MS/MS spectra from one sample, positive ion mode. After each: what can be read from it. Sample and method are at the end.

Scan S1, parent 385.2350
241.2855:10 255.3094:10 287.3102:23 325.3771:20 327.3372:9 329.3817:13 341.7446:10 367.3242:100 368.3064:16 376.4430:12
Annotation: Tentative composition C22H34NaO4+. Another ion of the same compound would help confirm this. It comes off at 1659 s.

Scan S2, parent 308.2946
95.0852:24[C7H11+] 97.1009:15[C7H13+] 109.1010:23[C8H13+] 114.0912:13[C6H12NO+] 123.1168:18[C9H15+] 128.1069:10[C7H14NO+] 135.1169:14[C10H15+] 273.2575:62[C20H33+] 291.2682:99[C20H35O+] 308.2941:100[precursor]
Annotation: Likely the lipid FA 20:2 amide (C20H37NO, [M+H]+). (p = 0.88). It comes off at 1598 s.

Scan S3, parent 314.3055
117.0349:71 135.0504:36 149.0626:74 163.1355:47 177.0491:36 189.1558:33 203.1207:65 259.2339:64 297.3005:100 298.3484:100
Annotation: Tentative composition C19H40NO2+. Some main peaks are unassigned, so the spectrum may be mixed. It comes off at 1568 s.

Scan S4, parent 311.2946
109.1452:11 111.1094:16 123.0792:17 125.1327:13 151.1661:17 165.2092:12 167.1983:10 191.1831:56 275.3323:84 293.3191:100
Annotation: Tentative composition C20H39O2+. Some main peaks are unassigned, so the spectrum may be mixed. It comes off at 1567 s.

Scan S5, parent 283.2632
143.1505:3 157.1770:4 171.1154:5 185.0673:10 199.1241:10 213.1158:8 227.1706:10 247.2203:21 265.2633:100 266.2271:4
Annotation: Tentative composition C18H35O2+. Some main peaks are unassigned, so the spectrum may be mixed. It comes off at 1626 s.

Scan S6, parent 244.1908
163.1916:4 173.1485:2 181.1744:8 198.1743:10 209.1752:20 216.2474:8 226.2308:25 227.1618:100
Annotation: Tentative composition C13H26NO3+. It comes off at 1628 s.

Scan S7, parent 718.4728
255.1962:52[C15H27O3+] 301.1629:41[C15H25O6+] 441.3236:17 455.4009:32 501.3243:100[C23H49O11+] 583.5001:12 633.5974:14 641.4780:50 700.6882:10 701.5626:16
Annotation: Tentative composition C37H68NO12+. This scan alone may not settle the call. (p = 0.72). It comes off at 1593 s.

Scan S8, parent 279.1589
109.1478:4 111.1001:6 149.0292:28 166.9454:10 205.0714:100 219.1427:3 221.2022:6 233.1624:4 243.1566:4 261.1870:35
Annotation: Ion formula C16H23O4+; adduct and structure open. This scan alone may not settle the call. Some main peaks are unassigned, so the spectrum may be mixed. It comes off at 1601 s.

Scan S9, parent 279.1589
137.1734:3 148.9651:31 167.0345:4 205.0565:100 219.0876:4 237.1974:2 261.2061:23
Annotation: Ion formula C16H23O4+; adduct and structure open. This scan alone may not settle the call. Some main peaks are unassigned, so the spectrum may be mixed. It comes off at 1666 s.

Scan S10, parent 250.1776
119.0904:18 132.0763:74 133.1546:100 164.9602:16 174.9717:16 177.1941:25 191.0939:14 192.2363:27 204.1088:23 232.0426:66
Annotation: Ion formula C13H25NNaO2+; adduct and structure open. Another ion of the same compound would help confirm this. Some main peaks are unassigned, so the spectrum may be mixed. It comes off at 1635 s.

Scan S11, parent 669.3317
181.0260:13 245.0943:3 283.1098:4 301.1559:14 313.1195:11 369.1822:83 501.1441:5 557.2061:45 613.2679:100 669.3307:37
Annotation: Mass differences fit C4H8 to 613.2679. Formula candidates: C41H46N2NaO5+ (100% of fragment height). It comes off at 1664 s.

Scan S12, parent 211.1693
95.0852:11[C7H11+] 109.1007:6[C8H13+] 133.1013:5[C10H13+] 147.1171:9[C11H15+] 151.1471:4[C11H19+] 155.1068:6[C9H15O2+] 175.1483:23[C13H19+] 193.1239:5 193.1593:17[C13H21O+] 211.1695:100[precursor]
Annotation: Ion C13H23O2+, likely [M+H]+ of C13H22O2; structure open. (p = 0.86). It comes off at 1636 s.
Possible structures for C13H22O2 [M+H]+ (probability): 5-butyl-3-pentylideneoxolan-2-one, CCCCC=C1CC(CCCC)OC1=O: 9% | 4,5-dibutyl-3-methylideneoxolan-2-one, C=C1C(=O)OC(CCCC)C1CCCC: 7% | CCCCCCC=CCC1CCC(=O)O1 (in silico): 4% | none of these: 80%

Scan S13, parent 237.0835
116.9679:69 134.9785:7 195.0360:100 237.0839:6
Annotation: Probably not a sample metabolite as such: calcium adduct ion, CaC8H21O3S+. (p = 0.93). It comes off at 1591 s.

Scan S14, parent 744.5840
97.1008:9[C7H13+] 111.1167:4[C8H15+] 117.0909:13[C6H13O2+] 131.0705:6[C6H11O3+] 133.0859:100[C6H13O3+] 175.0968:3 177.1121:31[C8H17O4+] 184.0734:12[C9H12O4+•] 221.1383:3
Annotation: Tentatively CCCCCCCCCCCCCCCCOCCOCCOCCOCCOCCOCCOCCOCCOCCOCCOCCO or a related isomer (C38H78O12, [M+NH4]+). This scan alone may not settle the call. (p = 0.55). It comes off at 1588 s.
Possible structures for C38H78O12 [M+NH4]+ (probability): CCCCCCCCCCCCCCCCOCCOCCOCCOCCOCCOCCOCCOCCOCCOCCOCCO: 55% | none of these: 45%

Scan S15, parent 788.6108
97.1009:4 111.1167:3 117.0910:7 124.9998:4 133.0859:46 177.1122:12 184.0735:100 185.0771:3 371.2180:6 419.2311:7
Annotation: Low-mass fragments fit 133.0859 C6H13O3+, 117.0910 C6H13O2+. It comes off at 1562 s.

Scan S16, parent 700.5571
97.1010:7[C7H13+] 111.1167:6[C8H15+] 117.0908:11[C6H13O2+] 131.0703:3 133.0859:100[C6H13O3+] 175.0961:3 177.1120:31[C8H17O4+] 184.0738:5 221.1382:3 517.3857:3
Annotation: Tentatively CCCCCCCCCCCCCCCCOCCOCCOCCOCCOCCOCCOCCOCCOCCOCCO or a related isomer (C36H74O11, [M+NH4]+). (p = 0.52). It comes off at 1618 s.
Possible structures for C36H74O11 [M+NH4]+ (probability): CCCCCCCCCCCCCCCCOCCOCCOCCOCCOCCOCCOCCOCCOCCOCCO: 31% | none of these: 69%

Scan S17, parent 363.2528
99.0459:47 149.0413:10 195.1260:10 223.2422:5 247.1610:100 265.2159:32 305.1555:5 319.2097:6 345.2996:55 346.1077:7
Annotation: Ion formula C22H35O4+; adduct and structure open. This scan alone may not settle the call. Some main peaks are unassigned, so the spectrum may be mixed. It comes off at 1608 s.

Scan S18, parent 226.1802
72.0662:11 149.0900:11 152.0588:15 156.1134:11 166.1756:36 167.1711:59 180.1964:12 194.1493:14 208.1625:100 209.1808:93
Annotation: Tentative composition C13H24NO2+. This scan alone may not settle the call. Some main peaks are unassigned, so the spectrum may be mixed. It comes off at 1650 s.

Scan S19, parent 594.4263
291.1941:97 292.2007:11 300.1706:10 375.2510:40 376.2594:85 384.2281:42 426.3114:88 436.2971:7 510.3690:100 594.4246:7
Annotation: Formula candidates: C36H56N3O4+ (91% of fragment height). If C36H56N3O4+: fragments: 510.3690 C31H48N3O3+, 426.3114 C26H40N3O2+, 384.2281 C22H30N3O3+, 376.2594 C21H34N3O3+, 300.1706 C17H22N3O2+, 292.2007 C16H26N3O2+. It comes off at 1683 s.

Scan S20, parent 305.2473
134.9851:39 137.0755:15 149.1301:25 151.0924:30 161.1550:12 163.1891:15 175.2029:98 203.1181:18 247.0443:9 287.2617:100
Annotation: Ion formula C20H33O2+; adduct and structure open. This scan alone may not settle the call. Some main peaks are unassigned, so the spectrum may be mixed. It comes off at 1641 s.

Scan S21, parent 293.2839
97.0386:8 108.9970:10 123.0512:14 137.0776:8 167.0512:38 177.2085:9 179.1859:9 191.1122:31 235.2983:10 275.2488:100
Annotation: Ion formula C20H37O+; adduct and structure open. This scan alone may not settle the call. Some main peaks are unassigned, so the spectrum may be mixed. It comes off at 1693 s.

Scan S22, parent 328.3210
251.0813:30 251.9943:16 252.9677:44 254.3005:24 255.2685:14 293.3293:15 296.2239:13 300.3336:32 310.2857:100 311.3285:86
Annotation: Ion formula C20H42NO2+; adduct and structure open. Some main peaks are unassigned, so the spectrum may be mixed. It comes off at 1680 s.

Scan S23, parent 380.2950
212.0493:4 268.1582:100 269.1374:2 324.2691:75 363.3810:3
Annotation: Ion formula C26H38NO+; adduct and structure open. This scan alone may not settle the call. It comes off at 1670 s.

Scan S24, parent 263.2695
132.1384:100[C7H18NO+] 220.9260:3 245.2269:2
Annotation: Tentative composition C14H35N2O2+. (p = 0.74). It comes off at 1565 s.

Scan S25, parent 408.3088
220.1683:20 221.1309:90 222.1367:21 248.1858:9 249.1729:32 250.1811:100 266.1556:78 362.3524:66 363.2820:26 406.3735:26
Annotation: Tentative composition C24H42NO4+. This scan alone may not settle the call. It comes off at 1621 s.

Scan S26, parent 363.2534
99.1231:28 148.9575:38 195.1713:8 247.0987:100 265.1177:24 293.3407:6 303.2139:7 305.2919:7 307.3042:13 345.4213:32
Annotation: Ion formula C22H35O4+; adduct and structure open. This scan alone may not settle the call. Some main peaks are unassigned, so the spectrum may be mixed. It comes off at 1675 s.

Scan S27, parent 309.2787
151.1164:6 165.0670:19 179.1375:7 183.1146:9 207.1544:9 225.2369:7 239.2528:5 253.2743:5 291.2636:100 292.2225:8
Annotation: Ion formula C20H37O2+; adduct and structure open. This scan alone may not settle the call. It comes off at 1584 s.

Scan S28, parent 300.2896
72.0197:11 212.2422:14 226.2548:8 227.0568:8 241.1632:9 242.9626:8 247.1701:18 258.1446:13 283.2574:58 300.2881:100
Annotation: Tentative composition C18H38NO2+. It comes off at 1610 s.

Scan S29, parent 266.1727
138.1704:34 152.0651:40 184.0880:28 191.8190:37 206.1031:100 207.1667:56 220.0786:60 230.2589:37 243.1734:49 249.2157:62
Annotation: Tentative composition C13H25NNaO3+. Another ion of the same compound would help confirm this. Some main peaks are unassigned, so the spectrum may be mixed. It comes off at 1639 s.

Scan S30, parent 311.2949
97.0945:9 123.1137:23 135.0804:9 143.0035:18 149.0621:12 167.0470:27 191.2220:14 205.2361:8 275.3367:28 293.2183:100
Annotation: Ion formula C20H39O2+; adduct and structure open. This scan alone may not settle the call. Some main peaks are unassigned, so the spectrum may be mixed. It comes off at 1695 s.

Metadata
Source: Homo sapiens
Instrument: LTQ Orbitrap Velos
Preparation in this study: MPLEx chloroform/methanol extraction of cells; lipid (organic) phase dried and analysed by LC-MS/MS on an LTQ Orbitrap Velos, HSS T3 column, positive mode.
Material: primary lung fibroblasts
Treatment: icMERS-CoV infection
Time: 48 h
Method: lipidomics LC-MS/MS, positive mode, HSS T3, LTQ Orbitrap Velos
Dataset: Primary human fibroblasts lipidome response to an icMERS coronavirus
